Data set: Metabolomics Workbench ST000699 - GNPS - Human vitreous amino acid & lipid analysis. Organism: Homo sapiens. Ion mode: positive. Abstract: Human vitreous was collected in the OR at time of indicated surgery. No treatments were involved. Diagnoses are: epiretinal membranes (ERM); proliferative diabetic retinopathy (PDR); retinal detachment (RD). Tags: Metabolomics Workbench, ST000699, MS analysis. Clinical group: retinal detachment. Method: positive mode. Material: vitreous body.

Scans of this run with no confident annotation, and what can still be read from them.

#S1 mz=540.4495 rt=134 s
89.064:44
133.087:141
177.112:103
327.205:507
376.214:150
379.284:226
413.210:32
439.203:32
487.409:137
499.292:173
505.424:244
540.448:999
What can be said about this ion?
Best ion formula, uncertain: C28H62NO8+. A better scan would help confirm this.

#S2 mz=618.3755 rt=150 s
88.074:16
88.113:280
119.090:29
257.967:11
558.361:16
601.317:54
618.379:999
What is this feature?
Small ions: 88.113 C5H14N+, 88.074 C4H10NO+.

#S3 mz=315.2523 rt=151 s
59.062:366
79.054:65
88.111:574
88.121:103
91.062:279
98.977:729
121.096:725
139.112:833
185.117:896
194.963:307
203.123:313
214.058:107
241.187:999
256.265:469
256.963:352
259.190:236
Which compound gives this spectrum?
Likely formula C18H34O4 ([M+H]+, ion C18H35O4+).

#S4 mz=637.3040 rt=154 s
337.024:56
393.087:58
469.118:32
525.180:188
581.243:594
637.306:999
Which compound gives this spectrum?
Best ion formula, uncertain: C33H51O8P2+. Another ion of the same compound would help confirm this.

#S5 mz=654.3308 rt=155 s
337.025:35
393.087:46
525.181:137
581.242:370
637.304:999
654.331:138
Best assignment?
Main product ions: 637.304 C33H51O8P2+, 581.242 C29H43O8P2+, 525.181 C25H35O8P2+, 393.087 C15H23O8P2+. Tentatively CC(C)(C)c1ccc(OP2(=O)OCC3(CO2)COP(=O)(Oc2ccc(C(C)(C)C)cc2C(C)(C)C)OC3)c(C(C)(C)C)c1 (C33H50O8P2, [M+NH4]+).
Ranked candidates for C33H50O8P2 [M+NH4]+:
63% CC(C)(C)c1ccc(OP2(=O)OCC3(CO2)COP(=O)(Oc2ccc(C(C)(C)C)cc2C(C)(C)C)OC3)c(C(C)(C)C)c1
37% other

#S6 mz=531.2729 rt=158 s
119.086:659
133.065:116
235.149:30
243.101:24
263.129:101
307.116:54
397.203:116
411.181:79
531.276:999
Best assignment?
Best ion formula, uncertain: C33H39O6+. Another ion of the same compound would help confirm this.

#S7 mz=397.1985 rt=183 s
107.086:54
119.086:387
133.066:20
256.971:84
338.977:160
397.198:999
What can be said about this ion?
Small ions: 119.086 C9H11+, 107.086 C8H11+.

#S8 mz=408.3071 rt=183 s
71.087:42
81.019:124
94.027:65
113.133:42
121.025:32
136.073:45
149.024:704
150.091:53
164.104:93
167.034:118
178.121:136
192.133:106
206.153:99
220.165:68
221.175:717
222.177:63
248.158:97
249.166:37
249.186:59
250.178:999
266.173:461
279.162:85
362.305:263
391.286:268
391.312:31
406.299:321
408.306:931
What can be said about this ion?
Best ion formula, uncertain: C24H42NO4+. Likely class: Benzene and substituted derivatives. A better scan would help confirm this.

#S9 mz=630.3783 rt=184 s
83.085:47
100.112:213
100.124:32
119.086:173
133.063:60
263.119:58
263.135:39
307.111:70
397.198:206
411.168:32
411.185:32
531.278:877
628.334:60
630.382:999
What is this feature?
Small ions: 119.086 C9H11+, 100.112 C6H14N+, 83.085 C6H11+.

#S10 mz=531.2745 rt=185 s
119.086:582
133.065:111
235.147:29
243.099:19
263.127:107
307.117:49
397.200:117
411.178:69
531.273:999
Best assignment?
Best ion formula, uncertain: C33H39O6+. Another ion of the same compound would help confirm this.

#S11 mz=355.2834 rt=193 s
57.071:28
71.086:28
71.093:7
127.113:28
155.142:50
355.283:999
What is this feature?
Fragments: 155.142 C10H19O+, 127.113 C8H15O+, 71.086 C5H11+. Best ion formula, uncertain: C21H39O4+.

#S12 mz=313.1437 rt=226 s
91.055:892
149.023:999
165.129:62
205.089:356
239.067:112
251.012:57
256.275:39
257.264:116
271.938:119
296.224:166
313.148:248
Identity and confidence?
Best ion formula, uncertain: C19H21O4+. The call may need more than this one scan.
Ranked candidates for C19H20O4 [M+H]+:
48% Benzyl butyl phthalate, CCCCOC(=O)c1ccccc1C(=O)OCc1ccccc1
52% other

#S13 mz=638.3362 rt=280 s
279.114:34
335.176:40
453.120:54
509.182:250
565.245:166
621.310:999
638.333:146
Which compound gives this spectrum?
Fragments: 621.310 C33H51O7P2+, 565.245 C29H43O7P2+, 509.182 C25H35O7P2+, 453.120 C21H27O7P2+. Best ion formula, uncertain: C33H54NO7P2+.
Ranked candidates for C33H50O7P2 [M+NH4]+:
30% CC(C)(C)c1ccc(OP2OCC3(CO2)COP(=O)(Oc2ccc(C(C)(C)C)cc2C(C)(C)C)OC3)c(C(C)(C)C)c1
70% other

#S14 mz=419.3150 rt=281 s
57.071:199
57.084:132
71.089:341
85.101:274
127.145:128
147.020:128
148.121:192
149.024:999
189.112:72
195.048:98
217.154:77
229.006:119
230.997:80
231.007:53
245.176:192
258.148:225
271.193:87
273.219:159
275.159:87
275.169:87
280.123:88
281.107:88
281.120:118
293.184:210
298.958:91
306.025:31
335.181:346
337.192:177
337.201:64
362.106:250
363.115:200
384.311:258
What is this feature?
Fragment formulas: 273.219 C19H29O+, 245.176 C13H25O4+, 149.024 C8H5O3+, 85.101 C6H13+. Best ion formula, uncertain: C26H43O4+.

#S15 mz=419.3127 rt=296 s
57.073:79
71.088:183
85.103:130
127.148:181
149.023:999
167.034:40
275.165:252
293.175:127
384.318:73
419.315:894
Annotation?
Main product ions: 275.165 C17H23O3+, 149.023 C8H5O3+. [M+H]+ of C26H42O4; probably Diisononyl phthalate, CC(C)CCCCCCOC(=O)c1ccccc1C(=O)OCCCCCCC(C)C or a near isomer. Likely class: Benzene and substituted derivatives.
Ranked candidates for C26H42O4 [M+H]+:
76% Diisononyl phthalate, CC(C)CCCCCCOC(=O)c1ccccc1C(=O)OCCCCCCC(C)C
8% Bis(3,5,5-trimethylhexyl) phthalate, CC(CCOC(=O)c1ccccc1C(=O)OCCC(C)CC(C)(C)C)CC(C)(C)C
16% other

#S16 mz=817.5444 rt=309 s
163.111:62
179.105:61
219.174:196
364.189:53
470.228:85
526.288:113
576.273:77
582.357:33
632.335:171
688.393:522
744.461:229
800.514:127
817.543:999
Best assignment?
Best ion formula, uncertain: C48H73N4O7+. A better scan would help confirm this.
